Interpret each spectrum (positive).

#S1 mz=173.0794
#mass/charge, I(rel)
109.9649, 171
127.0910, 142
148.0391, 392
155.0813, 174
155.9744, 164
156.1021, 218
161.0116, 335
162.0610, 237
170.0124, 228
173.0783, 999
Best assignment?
Unknown. RT = 2.0 min

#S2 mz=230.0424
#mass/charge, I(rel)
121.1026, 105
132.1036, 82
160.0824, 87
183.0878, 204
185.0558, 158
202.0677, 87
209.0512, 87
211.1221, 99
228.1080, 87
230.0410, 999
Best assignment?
Ion formula probably C10H9NNaO4+. Another ion of the same compound would help confirm this. RT = 2.0 min

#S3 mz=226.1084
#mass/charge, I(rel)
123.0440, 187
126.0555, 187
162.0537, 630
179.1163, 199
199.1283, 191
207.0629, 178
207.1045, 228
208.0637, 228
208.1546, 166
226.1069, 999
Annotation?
By mass alone: 126.0555 C6H8NO2+, 123.0440 C7H7O2+. RT = 2.1 min

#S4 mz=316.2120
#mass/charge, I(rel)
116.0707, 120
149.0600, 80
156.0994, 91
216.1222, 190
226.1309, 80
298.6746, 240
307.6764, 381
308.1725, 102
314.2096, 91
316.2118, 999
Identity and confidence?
Ion formula probably C16H30NO5+. This scan alone may not settle the call. RT = 2.1 min

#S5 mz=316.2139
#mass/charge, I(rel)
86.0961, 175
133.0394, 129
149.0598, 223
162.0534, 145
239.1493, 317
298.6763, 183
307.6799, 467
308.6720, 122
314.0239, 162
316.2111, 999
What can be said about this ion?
By mass alone: 86.0961 C5H12N+. Commonly read as 86.0961 (leucine or isoleucine immonium), though other structures fit. RT = 2.1 min

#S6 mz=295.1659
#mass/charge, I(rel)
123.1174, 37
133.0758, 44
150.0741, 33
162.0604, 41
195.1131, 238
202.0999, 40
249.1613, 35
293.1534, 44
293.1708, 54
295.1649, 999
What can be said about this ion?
Candidate ion formulas, none certain: C15H23N2O4+ 0.13. Losses from the precursor: CH2O2 to 249.1613. By mass alone: 133.0758 C8H9N2+, 123.1174 C9H15+. RT = 2.1 min

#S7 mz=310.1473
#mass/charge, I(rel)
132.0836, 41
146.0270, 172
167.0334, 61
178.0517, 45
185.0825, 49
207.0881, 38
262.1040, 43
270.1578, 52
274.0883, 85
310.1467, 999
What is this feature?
Not annotated. RT = 2.2 min

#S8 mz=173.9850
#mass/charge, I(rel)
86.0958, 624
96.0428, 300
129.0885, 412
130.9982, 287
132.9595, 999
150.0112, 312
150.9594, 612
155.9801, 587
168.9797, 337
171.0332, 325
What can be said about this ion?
Likely inorganic or metal-containing ion. This scan alone may not settle the call. Confidence 0.75. RT = 2.2 min

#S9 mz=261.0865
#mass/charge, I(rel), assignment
120.0809, 191, C8H10N+ loss of C5H3NO4
126.0674, 110, 
170.0599, 330, C11H8NO+ loss of C2H5NO3
171.0610, 97, 
188.0711, 999, C11H10NO2+ loss of C2H3NO2
195.0239, 123, 
217.1018, 107, 
225.1123, 152, 
234.1214, 123, 
261.0867, 154, precursor
Best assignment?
Likely formula C13H12N2O4 ([M+H]+, ion C13H13N2O4+). Confidence 0.79. RT = 2.2 min.
Chance of each structure for C13H12N2O4 [M+H]+: O=C(O)C1Cc2c([nH]c3ccccc23)C(C(=O)O)N1, p=31%; other, p=69%

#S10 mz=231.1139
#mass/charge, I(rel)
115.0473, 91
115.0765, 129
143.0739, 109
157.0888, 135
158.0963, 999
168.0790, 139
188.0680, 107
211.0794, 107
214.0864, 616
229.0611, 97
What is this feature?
Losses from the precursor: NH3 to 214.0864. By mass alone: 158.0963 C11H12N+. RT = 2.2 min

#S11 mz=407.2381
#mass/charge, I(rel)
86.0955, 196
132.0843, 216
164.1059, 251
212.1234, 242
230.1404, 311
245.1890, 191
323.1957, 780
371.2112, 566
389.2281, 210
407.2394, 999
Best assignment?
Ion formula probably C18H35N2O8+. RT = 2.2 min

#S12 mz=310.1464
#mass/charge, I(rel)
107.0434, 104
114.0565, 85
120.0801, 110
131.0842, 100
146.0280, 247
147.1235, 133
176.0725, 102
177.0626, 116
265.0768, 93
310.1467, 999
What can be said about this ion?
By mass alone: 147.1235 C5H15N4O+. RT = 2.2 min

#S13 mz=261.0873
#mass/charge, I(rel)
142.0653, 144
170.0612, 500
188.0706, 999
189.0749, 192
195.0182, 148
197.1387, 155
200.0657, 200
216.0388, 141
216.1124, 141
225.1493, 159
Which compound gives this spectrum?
Ion formula probably C13H13N2O4+. This scan alone may not settle the call. Some main peaks are unassigned, so the spectrum may be mixed. RT = 2.2 min

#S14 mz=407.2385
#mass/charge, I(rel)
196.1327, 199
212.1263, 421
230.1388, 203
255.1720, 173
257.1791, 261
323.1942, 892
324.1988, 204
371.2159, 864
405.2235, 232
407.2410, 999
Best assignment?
Likely formula C18H34N2O8 ([M+H]+, ion C18H35N2O8+). RT = 2.2 min

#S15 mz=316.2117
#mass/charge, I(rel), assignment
102.0917, 219, C5H12NO+
123.1174, 137, C9H15+ loss of C7H15NO5
128.1072, 24, C7H14NO+ loss of C9H16O4
149.0603, 20, C9H9O2+ loss of C7H21NO3
173.1264, 16, 
175.0842, 13, 
184.1668, 20, 
279.1067, 14, 
314.1603, 13, 
316.2105, 999, precursor
Annotation?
Ion formula probably C16H30NO5+. Confidence 0.59. RT = 2.2 min.
Chance of each structure for C16H29NO5 [M+H]+: COC(=O)CCC(=O)OCCN1C(C)(C)CC(O)CC1(C)C, p=14%; other, p=86%

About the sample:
Organism: Mus musculus
MS platform: maXis
Preparation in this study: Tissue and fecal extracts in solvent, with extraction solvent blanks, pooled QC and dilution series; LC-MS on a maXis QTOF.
Data set: CalTech murine model autism study
Keywords: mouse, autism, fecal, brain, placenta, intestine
